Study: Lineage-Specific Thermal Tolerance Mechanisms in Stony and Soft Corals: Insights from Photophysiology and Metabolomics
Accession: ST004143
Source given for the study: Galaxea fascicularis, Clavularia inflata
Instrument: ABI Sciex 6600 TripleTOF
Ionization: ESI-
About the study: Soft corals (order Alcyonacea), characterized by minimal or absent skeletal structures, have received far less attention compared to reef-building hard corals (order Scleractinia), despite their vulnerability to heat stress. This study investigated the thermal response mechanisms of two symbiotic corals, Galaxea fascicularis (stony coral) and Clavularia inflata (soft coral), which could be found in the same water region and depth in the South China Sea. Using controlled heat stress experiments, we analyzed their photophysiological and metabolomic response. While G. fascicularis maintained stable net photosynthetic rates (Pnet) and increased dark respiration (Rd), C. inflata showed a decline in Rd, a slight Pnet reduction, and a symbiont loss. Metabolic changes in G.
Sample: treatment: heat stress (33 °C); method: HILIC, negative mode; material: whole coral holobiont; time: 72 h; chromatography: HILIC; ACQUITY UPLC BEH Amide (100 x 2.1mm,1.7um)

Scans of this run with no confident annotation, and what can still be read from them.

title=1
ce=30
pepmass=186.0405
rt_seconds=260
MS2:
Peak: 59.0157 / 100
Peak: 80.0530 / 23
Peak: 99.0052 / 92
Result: Ion C7H8NO5-, likely [M-H]- of C7H9NO5; structure open. Much of the strong signal is not assigned to this ion.

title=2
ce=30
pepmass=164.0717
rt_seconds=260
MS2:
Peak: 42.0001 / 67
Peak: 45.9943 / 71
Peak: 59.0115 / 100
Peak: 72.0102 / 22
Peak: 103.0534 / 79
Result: The ion is C9H10NO2-. This scan alone may not settle the call. Much of the strong signal is not assigned to this ion.

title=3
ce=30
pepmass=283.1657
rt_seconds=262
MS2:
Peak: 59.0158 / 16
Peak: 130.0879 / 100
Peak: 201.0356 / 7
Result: Ion C14H23N2O4-, likely [M-H]- of C14H24N2O4; structure open.
Peaks:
  130.0879 C6H12NO2-

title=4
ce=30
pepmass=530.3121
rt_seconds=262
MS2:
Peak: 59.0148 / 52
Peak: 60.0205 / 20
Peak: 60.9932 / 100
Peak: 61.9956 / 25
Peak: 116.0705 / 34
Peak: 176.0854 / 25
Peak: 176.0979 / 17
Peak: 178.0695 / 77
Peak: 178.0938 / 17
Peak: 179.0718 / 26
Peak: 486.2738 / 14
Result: Fragments with one fitting formula: 116.0705 C5H10NO2-, 59.0148 C2H3O2-. No confident formula. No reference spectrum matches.

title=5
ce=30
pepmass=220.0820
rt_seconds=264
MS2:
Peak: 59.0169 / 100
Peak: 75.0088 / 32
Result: The ion is C8H14NO6-. This scan alone may not settle the call. Much of the strong signal is not assigned to this ion.

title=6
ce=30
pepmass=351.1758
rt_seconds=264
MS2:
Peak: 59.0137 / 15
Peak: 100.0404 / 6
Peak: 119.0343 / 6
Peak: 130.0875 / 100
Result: Tentative composition C14H27N2O8-.
Peaks:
  59.0137 C2H3O2-
  100.0404 C4H6NO2-
  119.0343 C4H7O4-
  130.0875 C6H12NO2-

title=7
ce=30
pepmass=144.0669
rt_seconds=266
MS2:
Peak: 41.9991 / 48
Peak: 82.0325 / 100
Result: Ion C6H10NO3-, likely [M-H]- of C6H11NO3; structure open. Much of the strong signal is not assigned to this ion.

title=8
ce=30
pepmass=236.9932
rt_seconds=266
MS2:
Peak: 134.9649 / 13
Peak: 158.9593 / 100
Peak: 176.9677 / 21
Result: Reads as inorganic or metal-containing ion.

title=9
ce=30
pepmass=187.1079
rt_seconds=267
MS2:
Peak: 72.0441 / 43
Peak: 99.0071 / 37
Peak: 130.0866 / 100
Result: Ion C8H15N2O3-, likely [M-H]- of C8H16N2O3; structure open. This scan alone may not settle the call. The spectrum may be mixed.
Possible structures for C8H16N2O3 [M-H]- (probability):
  Gly-Ile, CCC(C)C(NC(=O)CN)C(=O)O (34%)
  Gly-Leu, CC(C)CC(NC(=O)CN)C(=O)O (9%)
  not listed (57%)
Peaks:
  130.0866 C6H12NO2- (loss of C2H3NO)

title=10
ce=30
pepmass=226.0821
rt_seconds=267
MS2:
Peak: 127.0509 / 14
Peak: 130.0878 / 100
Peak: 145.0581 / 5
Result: Ranked ion formulas (unconfirmed): C9H12N3O4- (79% of fragment height). Top candidate: [M-H]- of C9H13N3O4. If C9H12N3O4-: fragments: 130.0878 C6H12NO2-, 127.0509 C5H7N2O2-. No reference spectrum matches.

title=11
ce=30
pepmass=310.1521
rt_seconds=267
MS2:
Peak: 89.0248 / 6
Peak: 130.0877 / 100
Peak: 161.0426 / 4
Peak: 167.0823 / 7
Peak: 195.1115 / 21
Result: Tentative composition C12H24NO8-. The spectrum may be mixed.
Peaks:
  89.0248 C3H5O3-
  130.0877 C6H12NO2-

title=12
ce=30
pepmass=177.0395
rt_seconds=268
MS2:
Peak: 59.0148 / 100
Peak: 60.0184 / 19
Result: Tentative composition C6H9O6-. The spectrum may be mixed.
Peaks:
  59.0148 C2H3O2-

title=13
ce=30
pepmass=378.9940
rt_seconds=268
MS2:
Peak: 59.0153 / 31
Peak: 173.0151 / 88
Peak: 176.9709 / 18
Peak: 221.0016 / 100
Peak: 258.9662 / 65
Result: Reads as inorganic or metal-containing ion. This scan alone may not settle the call.

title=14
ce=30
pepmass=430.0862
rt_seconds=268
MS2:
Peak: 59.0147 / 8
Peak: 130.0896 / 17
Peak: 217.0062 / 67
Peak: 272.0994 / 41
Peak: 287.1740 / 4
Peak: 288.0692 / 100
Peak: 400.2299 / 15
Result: Fragments with one fitting formula: 59.0147 C2H3O2-. Ranked ion formulas (unconfirmed): C12H21N3O12P- (73% of fragment height). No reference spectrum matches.

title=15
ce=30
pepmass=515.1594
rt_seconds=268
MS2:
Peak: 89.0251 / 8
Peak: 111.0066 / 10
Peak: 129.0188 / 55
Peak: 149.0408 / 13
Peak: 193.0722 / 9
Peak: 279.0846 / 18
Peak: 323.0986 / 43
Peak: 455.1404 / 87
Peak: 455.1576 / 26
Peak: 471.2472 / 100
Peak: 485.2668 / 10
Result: Mass differences fit C2H4O2 to 455.1404. Fragments with one fitting formula: 89.0251 C3H5O3-. No confident formula. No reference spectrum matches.

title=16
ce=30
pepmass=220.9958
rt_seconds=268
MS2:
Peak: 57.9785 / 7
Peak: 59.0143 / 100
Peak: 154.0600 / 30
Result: Fragments with one fitting formula: 59.0143 C2H3O2-. Ranked ion formulas (unconfirmed): C5H6N2O6P- (58% of fragment height). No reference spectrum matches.
